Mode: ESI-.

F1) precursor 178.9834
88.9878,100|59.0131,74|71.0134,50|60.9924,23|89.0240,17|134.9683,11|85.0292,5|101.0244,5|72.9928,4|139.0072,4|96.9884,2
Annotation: Possibly a dimer of the ion at 88.9878. The spectrum may be mixed. Retention 126 s. Energy setting: 40.

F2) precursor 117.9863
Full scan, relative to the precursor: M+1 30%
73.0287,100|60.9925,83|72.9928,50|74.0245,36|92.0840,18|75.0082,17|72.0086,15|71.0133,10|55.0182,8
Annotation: The ion is C3HO5-. What was isolated is the M+1 isotope of that ion. Retention 127 s. Energy setting: 40.

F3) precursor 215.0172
129.0367,100|88.9878,51 "C2HO4-"|143.0330,25 "C4H8NaO4-"|97.0269,22 "C3H6NaO2-"|103.0399,12 "C4H7O3-"|57.0338,12 "C3H5O-"|60.9925,11 "CHO3-"|128.0406,10|59.0133,7 "C2H3O2-"|85.0291,4 "C4H5O2-"|96.9600,4|187.0235,3|83.0110,2
Annotation: Ion C6H8NaO7-, likely [M-H+HCOONa]- of C5H8O5; structure open. Another ion of the same compound would help confirm this. Estimated probability 0.92. The spectrum may be mixed. Retention 127 s. Energy setting: 40.

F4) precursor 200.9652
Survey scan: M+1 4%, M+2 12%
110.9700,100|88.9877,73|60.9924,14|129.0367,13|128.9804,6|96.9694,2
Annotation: Reads as inorganic or metal-containing ion. Estimated probability 0.80. Retention 128 s. Energy setting: 40.

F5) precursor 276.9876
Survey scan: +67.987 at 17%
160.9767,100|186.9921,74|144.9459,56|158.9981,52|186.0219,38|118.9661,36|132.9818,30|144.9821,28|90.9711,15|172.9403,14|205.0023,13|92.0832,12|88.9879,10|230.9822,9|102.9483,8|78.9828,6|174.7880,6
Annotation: Reads as inorganic or metal-containing ion. Estimated probability 0.65. Retention 129 s. Energy setting: 40.

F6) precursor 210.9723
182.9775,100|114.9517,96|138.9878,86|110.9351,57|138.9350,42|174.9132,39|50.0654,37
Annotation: Reads as inorganic or metal-containing ion. Estimated probability 0.65. Retention 130 s. Energy setting: 40.

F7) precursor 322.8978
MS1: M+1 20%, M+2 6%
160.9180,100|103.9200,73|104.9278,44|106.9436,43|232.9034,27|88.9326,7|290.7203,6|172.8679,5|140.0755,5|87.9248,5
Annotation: Reads as inorganic or metal-containing ion. Estimated probability 0.80. Retention 130 s. Energy setting: 40.

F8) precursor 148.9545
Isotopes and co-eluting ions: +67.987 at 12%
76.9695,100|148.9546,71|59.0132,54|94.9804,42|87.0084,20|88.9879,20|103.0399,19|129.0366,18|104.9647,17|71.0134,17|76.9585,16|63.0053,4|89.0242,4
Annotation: Reads as inorganic or metal-containing ion. Estimated probability 0.80. Retention 131 s. Energy setting: 40.

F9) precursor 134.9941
116.9830,100 "C3HO5-"|75.0083,55|92.0253,45|63.0055,29|60.9925,23 "CHO3-"|72.9926,11 "C2HO3-"|59.0132,6|92.0832,5|115.0219,5|114.1356,5
Annotation: Best ion formula, uncertain: C3H3O6-. Estimated probability 0.51. The spectrum may be mixed. Retention 131 s. Energy setting: 40.

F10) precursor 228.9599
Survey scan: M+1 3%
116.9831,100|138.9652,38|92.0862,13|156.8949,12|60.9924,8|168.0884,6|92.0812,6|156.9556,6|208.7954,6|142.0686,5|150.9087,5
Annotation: Reads as inorganic or metal-containing ion. Estimated probability 0.80. Retention 132 s. Energy setting: 40.

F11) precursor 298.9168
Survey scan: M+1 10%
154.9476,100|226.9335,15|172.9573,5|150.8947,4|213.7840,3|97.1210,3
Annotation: Reads as inorganic or metal-containing ion. Estimated probability 0.80. Retention 132 s. Energy setting: 40.

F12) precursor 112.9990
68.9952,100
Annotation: The ion is C3HN2O3-. Some main peaks are unassigned, so the spectrum may be mixed. The spectrum may be mixed. Retention 133 s. Energy setting: 40.

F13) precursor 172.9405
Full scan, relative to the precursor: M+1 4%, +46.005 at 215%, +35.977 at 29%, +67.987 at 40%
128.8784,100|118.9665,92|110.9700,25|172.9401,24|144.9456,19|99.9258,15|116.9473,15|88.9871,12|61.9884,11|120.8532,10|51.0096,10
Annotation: Reads as inorganic or metal-containing ion. Estimated probability 0.80. Retention 133 s. Energy setting: 40.

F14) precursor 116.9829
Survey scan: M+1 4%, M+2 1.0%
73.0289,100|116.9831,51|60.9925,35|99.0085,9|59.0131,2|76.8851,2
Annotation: Best ion formula, uncertain: C3HO5-. Retention 133 s. Energy setting: 40.

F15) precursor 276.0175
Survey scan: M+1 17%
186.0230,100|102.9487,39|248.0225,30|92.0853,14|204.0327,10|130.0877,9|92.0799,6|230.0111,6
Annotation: Mass differences fit CO to 248.0225. Retention 134 s. Energy setting: 40.

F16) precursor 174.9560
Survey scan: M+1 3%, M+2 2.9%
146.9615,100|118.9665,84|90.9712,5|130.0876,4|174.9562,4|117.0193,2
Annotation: Likely calcium adduct ion: CaC3H3O6-. Estimated probability 0.89. Retention 134 s. Energy setting: 40.

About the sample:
Species: Canis lupus familiaris
Instrument: Thermo Q Exactive Orbitrap
Study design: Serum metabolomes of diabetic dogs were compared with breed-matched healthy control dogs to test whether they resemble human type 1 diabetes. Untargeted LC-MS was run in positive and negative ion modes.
Material: serum
This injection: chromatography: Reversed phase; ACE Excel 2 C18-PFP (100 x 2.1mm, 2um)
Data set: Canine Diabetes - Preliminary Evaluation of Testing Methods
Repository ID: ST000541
